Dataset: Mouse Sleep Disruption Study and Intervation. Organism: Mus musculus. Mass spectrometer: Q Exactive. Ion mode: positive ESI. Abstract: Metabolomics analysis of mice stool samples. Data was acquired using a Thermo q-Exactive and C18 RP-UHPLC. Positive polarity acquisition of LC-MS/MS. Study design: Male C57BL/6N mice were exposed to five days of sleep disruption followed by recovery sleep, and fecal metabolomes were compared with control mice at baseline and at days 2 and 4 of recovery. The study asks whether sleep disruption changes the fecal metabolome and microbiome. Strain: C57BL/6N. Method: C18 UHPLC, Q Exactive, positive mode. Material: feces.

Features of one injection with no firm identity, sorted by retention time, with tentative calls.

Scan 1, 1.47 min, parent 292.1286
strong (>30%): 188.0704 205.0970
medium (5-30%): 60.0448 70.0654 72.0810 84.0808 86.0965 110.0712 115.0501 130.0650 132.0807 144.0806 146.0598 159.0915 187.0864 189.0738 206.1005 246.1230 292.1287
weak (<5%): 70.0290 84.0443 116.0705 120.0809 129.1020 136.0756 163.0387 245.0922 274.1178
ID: [M+H]+ of C14H17N3O4; probably NC(CO)C(=O)NC(Cc1c[nH]c2ccccc12)C(=O)O or a near isomer. Class: Carboxylic acids and derivatives.
Chance of each structure for C14H17N3O4 [M+H]+: NC(CO)C(=O)NC(Cc1c[nH]c2ccccc12)C(=O)O: 0.73 | not listed: 0.27
Annotated peaks: m/z 60.0448 C2H6NO+ | m/z 70.0290 C3H4NO+ | m/z 70.0654 C4H8N+ | m/z 72.0810 C4H10N+ | m/z 84.0808 C5H10N+ | m/z 86.0965 C5H12N+ | m/z 110.0712 C5H8N3+ loss of C9H10O4 | m/z 115.0501 C4H7N2O2+ loss of C10H11NO2 | m/z 116.0705 C5H10NO2+ loss of C9H8N2O2 | m/z 130.0650 C9H8N+ loss of C5H10N2O4 | m/z 132.0807 C9H10N+ loss of C5H8N2O4 | m/z 144.0806 C10H10N+ loss of C4H8N2O4 | m/z 146.0598 C9H8NO+ loss of C5H10N2O3 | m/z 159.0915 C10H11N2+ loss of C4H7NO4 | m/z 187.0864 C11H11N2O+ loss of C3H7NO3 | m/z 188.0704 C11H10NO2+ loss of C3H8N2O2 | m/z 205.0970 C11H13N2O2+ loss of C3H5NO2 | m/z 246.1230 C13H16N3O2+ loss of CH2O2 | m/z 292.1287 C14H18N3O4+ (precursor)

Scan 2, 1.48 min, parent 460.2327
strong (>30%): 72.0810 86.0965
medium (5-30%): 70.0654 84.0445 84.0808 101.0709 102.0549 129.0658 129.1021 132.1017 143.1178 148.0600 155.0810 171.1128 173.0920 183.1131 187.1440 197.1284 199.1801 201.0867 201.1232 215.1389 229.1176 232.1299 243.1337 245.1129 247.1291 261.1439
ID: Small ions: 102.0549 C4H8NO2+, 101.0709 C4H9N2O+, 86.0965 C5H12N+, 84.0808 C5H10N+, 84.0445 C4H6NO+, 72.0810 C4H10N+, 70.0654 C4H8N+.

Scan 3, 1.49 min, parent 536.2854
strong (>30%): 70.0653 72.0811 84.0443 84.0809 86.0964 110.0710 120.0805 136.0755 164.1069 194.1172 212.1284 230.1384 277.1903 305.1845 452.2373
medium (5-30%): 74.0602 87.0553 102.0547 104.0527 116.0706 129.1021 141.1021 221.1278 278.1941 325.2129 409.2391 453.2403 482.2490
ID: Small ions: 116.0706 C5H10NO2+, 102.0547 C4H8NO2+, 87.0553 C3H7N2O+, 86.0964 C5H12N+, 84.0809 C5H10N+, 84.0443 C4H6NO+, 74.0602 C3H8NO+, 72.0811 C4H10N+, 70.0653 C4H8N+.

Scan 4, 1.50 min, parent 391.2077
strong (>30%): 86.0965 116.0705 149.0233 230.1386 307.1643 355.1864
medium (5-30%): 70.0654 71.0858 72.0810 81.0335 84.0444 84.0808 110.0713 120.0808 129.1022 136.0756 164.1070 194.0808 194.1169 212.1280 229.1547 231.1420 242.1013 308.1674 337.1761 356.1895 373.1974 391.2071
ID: C17H31N2O8+; most likely C17H30N2O8 as [M+H]+. No structure assigned. Class: Carboxylic acids and derivatives. A better scan would help confirm this.
Chance of each structure for C17H30N2O8 [M+H]+: CC(C)CC(NCC(=O)C(O)C(O)C(O)CO)C(=O)N1CCCC1C(=O)O (in silico): 0.12 | not listed: 0.88
Annotated peaks: m/z 70.0654 C4H8N+ | m/z 71.0858 C5H11+ | m/z 72.0810 C4H10N+ | m/z 81.0335 C5H5O+ | m/z 84.0444 C4H6NO+ | m/z 84.0808 C5H10N+ | m/z 86.0965 C5H12N+ | m/z 116.0705 C5H10NO2+ | m/z 136.0756 C8H10NO+ | m/z 149.0233 C8H5O3+ | m/z 164.1070 C10H14NO+ | m/z 194.0808 C10H12NO3+ loss of C7H19NO5 | m/z 194.1169 C11H16NO2+ loss of C6H15NO6 | m/z 212.1280 C11H18NO3+ loss of C6H13NO5 | m/z 229.1547 C11H21N2O3+ loss of C6H10O5 | m/z 230.1386 C11H20NO4+ loss of C6H11NO4 | m/z 242.1013 C11H16NO5+ loss of C6H15NO3 | m/z 307.1643 C16H23N2O4+ loss of CH8O4 | m/z 337.1761 C17H25N2O5+ loss of 3 H2O | m/z 355.1864 C17H27N2O6+ loss of 2 H2O | m/z 373.1974 C17H29N2O7+ loss of H2O | m/z 391.2071 C17H31N2O8+ (precursor)

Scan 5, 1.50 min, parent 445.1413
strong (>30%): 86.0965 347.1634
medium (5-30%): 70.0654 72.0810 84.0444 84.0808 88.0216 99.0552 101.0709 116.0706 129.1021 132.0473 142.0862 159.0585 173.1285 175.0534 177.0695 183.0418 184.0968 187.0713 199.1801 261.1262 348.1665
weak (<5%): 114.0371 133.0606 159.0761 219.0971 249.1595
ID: C15H30N2O9PS+; most likely C15H29N2O9PS as [M+H]+. No structure assigned.
Annotated peaks: m/z 70.0654 C4H8N+ | m/z 72.0810 C4H10N+ | m/z 84.0444 C4H6NO+ | m/z 84.0808 C5H10N+ | m/z 86.0965 C5H12N+ | m/z 88.0216 C3H6NS+ | m/z 99.0552 C4H7N2O+ | m/z 101.0709 C4H9N2O+ | m/z 114.0371 C5H8NS+ | m/z 116.0706 C5H10NO2+ | m/z 132.0473 C5H10NOS+ | m/z 133.0606 C4H9N2O3+ | m/z 142.0862 C7H12NO2+ | m/z 159.0585 C6H11N2OS+ | m/z 159.0761 C6H11N2O3+ | m/z 173.1285 C8H17N2O2+ | m/z 183.0418 C5H12O5P+ | m/z 184.0968 C9H14NO3+ | m/z 199.1801 C11H23N2O+ | m/z 249.1595 C14H21N2O2+ loss of CH9O7PS | m/z 347.1634 C15H27N2O5S+ loss of H3PO4

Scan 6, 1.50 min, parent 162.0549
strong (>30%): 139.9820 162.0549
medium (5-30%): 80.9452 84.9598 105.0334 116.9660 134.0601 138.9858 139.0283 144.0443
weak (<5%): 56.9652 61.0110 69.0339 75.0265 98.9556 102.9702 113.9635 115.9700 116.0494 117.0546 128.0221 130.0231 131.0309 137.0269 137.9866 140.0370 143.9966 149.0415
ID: Ion formula C9H8NO2+; adduct and structure open. May be an in-source fragment. Some main peaks are unassigned, so the spectrum may be mixed.

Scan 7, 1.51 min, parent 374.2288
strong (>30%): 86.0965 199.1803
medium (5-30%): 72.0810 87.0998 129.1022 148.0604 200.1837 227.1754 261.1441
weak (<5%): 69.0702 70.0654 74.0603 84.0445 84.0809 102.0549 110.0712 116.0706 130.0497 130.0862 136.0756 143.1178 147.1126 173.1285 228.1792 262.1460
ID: [M+H]+ of C17H31N3O6; a weak lead is Ile-Ile-Glu, CCC(C)C(N)C(=O)NC(C(=O)NC(CCC(=O)O)C(=O)O)C(C)CC or something close to it.
Chance of each structure for C17H31N3O6 [M+H]+: Ile-Ile-Glu, CCC(C)C(N)C(=O)NC(C(=O)NC(CCC(=O)O)C(=O)O)C(C)CC: 0.17 | Leu-Leu-Glu, CC(C)CC(N)C(=O)NC(CC(C)C)C(=O)NC(CCC(=O)O)C(=O)O: 0.10 | Ile-Leu-Glu, CCC(C)C(N)C(=O)NC(CC(C)C)C(=O)NC(CCC(=O)O)C(=O)O: 0.07 | Leu-Ile-Glu, CCC(C)C(NC(=O)C(N)CC(C)C)C(=O)NC(CCC(=O)O)C(=O)O: 0.05 | not listed: 0.61
Annotated peaks: m/z 72.0810 C4H10N+ | m/z 84.0809 C5H10N+ | m/z 86.0965 C5H12N+ | m/z 148.0604 C5H10NO4+ | m/z 199.1803 C11H23N2O+ loss of C6H9NO5 | m/z 227.1754 C12H23N2O2+ loss of C5H9NO4 | m/z 261.1441 C11H21N2O5+ loss of C6H11NO

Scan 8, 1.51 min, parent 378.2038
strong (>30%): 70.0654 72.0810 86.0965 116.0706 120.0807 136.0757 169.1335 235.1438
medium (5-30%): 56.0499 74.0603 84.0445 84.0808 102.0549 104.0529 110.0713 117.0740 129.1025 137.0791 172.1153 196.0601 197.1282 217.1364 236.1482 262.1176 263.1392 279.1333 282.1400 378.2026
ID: [M+H]+ of C19H27N3O5; a weak lead is Val-Tyr-Pro, CC(C)C(N)C(=O)NC(Cc1ccc(O)cc1)C(=O)N1CCCC1C(=O)O or something close to it. Class: Carboxylic acids and derivatives.
Chance of each structure for C19H27N3O5 [M+H]+: Val-Tyr-Pro, CC(C)C(N)C(=O)NC(Cc1ccc(O)cc1)C(=O)N1CCCC1C(=O)O: 0.25 | Tyr-Val-Pro, CC(C)C(NC(=O)C(N)Cc1ccc(O)cc1)C(=O)N1CCCC1C(=O)O: 0.21 | not listed: 0.54
Annotated peaks: m/z 56.0499 C3H6N+ | m/z 70.0654 C4H8N+ | m/z 72.0810 C4H10N+ | m/z 74.0603 C3H8NO+ | m/z 84.0445 C4H6NO+ | m/z 84.0808 C5H10N+ | m/z 86.0965 C5H12N+ | m/z 102.0549 C4H8NO2+ | m/z 110.0713 C5H8N3+ | m/z 116.0706 C5H10NO2+ | m/z 136.0757 C8H10NO+ | m/z 169.1335 C9H17N2O+ | m/z 196.0601 C9H10NO4+ loss of C10H18N2O | m/z 197.1282 C10H17N2O2+ loss of C9H11NO3 | m/z 235.1438 C13H19N2O2+ loss of C6H9NO3 | m/z 262.1176 C13H16N3O3+ loss of C6H12O2 | m/z 263.1392 C14H19N2O3+ loss of C5H9NO2 | m/z 279.1333 C14H19N2O4+ loss of C5H9NO | m/z 378.2026 C19H28N3O5+ (precursor)

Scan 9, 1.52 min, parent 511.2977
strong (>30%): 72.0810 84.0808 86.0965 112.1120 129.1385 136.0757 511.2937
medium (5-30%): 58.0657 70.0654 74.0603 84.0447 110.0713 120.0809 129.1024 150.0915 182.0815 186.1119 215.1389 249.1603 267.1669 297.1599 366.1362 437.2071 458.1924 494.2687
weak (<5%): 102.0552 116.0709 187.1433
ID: Small ions: 129.1385 C7H17N2+, 116.0709 C5H10NO2+, 112.1120 C7H14N+, 86.0965 C5H12N+, 84.0808 C5H10N+, 84.0447 C4H6NO+, 74.0603 C3H8NO+, 72.0810 C4H10N+, 70.0654 C4H8N+, 58.0657 C3H8N+. Formula candidates: C21H43N4O10+ (89% of fragment height).

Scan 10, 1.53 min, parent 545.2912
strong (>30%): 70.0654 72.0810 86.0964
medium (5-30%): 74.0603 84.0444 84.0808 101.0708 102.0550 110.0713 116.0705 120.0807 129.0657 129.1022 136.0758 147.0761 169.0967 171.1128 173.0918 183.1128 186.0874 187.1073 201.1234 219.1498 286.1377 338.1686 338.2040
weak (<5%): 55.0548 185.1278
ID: Small ions: 173.0918 C7H13N2O3+, 147.0761 C5H11N2O3+, 129.0657 C5H9N2O2+, 116.0705 C5H10NO2+, 102.0550 C4H8NO2+, 101.0708 C4H9N2O+, 86.0964 C5H12N+, 84.0808 C5H10N+, 84.0444 C4H6NO+, 74.0603 C3H8NO+, 72.0810 C4H10N+, 70.0654 C4H8N+. Formula candidates: C22H45N2O13+ (96% of fragment height).

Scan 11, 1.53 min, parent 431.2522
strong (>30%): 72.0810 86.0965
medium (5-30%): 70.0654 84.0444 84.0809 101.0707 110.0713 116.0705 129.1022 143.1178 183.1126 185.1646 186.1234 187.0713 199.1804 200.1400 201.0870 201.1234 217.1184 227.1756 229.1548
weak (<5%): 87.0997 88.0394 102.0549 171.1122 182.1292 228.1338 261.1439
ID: Tentative composition C19H35N4O7+.
Annotated peaks: m/z 70.0654 C4H8N+ | m/z 72.0810 C4H10N+ | m/z 84.0444 C4H6NO+ | m/z 84.0809 C5H10N+ | m/z 86.0965 C5H12N+ | m/z 88.0394 C3H6NO2+ | m/z 101.0707 C4H9N2O+ | m/z 102.0549 C4H8NO2+ | m/z 110.0713 C5H8N3+ | m/z 116.0705 C5H10NO2+ | m/z 143.1178 C7H15N2O+ | m/z 171.1122 C8H15N2O2+ | m/z 182.1292 C9H16N3O+ | m/z 183.1126 C9H15N2O2+ | m/z 185.1646 C10H21N2O+ | m/z 186.1234 C8H16N3O2+ | m/z 187.0713 C7H11N2O4+ | m/z 199.1804 C11H23N2O+ | m/z 200.1400 C9H18N3O2+ | m/z 201.0870 C8H13N2O4+ | m/z 201.1234 C9H17N2O3+ | m/z 217.1184 C9H17N2O4+ | m/z 227.1756 C12H23N2O2+ | m/z 228.1338 C10H18N3O3+ | m/z 229.1548 C11H21N2O3+ | m/z 261.1439 C11H21N2O5+ loss of C8H14N2O2

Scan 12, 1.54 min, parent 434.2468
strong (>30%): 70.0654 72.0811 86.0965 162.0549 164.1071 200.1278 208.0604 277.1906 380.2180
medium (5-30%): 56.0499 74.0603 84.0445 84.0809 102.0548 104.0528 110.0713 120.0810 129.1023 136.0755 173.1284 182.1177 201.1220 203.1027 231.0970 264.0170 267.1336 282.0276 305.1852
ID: Small ions: 102.0548 C4H8NO2+, 86.0965 C5H12N+, 84.0809 C5H10N+, 84.0445 C4H6NO+, 74.0603 C3H8NO+, 72.0811 C4H10N+, 70.0654 C4H8N+, 56.0499 C3H6N+.

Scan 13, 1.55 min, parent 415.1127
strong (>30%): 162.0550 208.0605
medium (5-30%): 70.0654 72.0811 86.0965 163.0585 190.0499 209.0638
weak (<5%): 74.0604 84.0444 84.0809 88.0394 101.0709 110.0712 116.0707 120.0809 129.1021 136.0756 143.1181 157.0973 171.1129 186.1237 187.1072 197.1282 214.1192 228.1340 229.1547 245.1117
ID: Tentative composition C20H19N2O8+.
Annotated peaks: m/z 70.0654 C4H8N+ | m/z 72.0811 C4H10N+ | m/z 162.0550 C9H8NO2+ | m/z 190.0499 C10H8NO3+ | m/z 208.0605 C10H10NO4+

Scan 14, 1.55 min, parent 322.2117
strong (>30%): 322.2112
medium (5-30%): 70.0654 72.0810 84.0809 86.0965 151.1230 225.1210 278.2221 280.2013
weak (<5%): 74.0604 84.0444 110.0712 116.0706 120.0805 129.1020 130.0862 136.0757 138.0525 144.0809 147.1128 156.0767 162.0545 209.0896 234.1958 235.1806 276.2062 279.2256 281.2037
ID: C17H28N3O3+; most likely C17H27N3O3 as [M+H]+. No structure assigned. Class: Carboxylic acids and derivatives.
Annotated peaks: m/z 70.0654 C4H8N+ | m/z 72.0810 C4H10N+ | m/z 74.0604 C3H8NO+ | m/z 84.0444 C4H6NO+ | m/z 84.0809 C5H10N+ | m/z 86.0965 C5H12N+ | m/z 110.0712 C5H8N3+ | m/z 116.0706 C5H10NO2+ | m/z 130.0862 C6H12NO2+ loss of C11H16N2O | m/z 136.0757 C8H10NO+ loss of C9H18N2O2 | m/z 144.0809 C10H10N+ loss of C7H18N2O3 | m/z 147.1128 C6H15N2O2+ loss of C11H13NO | m/z 151.1230 C9H15N2+ loss of C8H13NO3 | m/z 156.0767 C6H10N3O2+ loss of C11H18O | m/z 162.0545 C9H8NO2+ loss of C8H20N2O | m/z 234.1958 C14H24N3+ loss of C3H4O3 | m/z 235.1806 C14H23N2O+ loss of C3H5NO2 | m/z 276.2062 C16H26N3O+ loss of CH2O2 | m/z 278.2221 C16H28N3O+ loss of CO2 | m/z 280.2013 C15H26N3O2+ loss of C2H2O | m/z 322.2112 C17H28N3O3+ (precursor)

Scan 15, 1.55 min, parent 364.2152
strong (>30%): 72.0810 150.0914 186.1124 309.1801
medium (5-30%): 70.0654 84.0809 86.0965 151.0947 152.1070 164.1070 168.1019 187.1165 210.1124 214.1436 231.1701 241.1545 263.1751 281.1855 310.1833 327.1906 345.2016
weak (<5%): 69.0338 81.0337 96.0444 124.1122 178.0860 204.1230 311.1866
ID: Tentative composition C16H31N2O7+. What was isolated is the M+1 isotope of that ion.
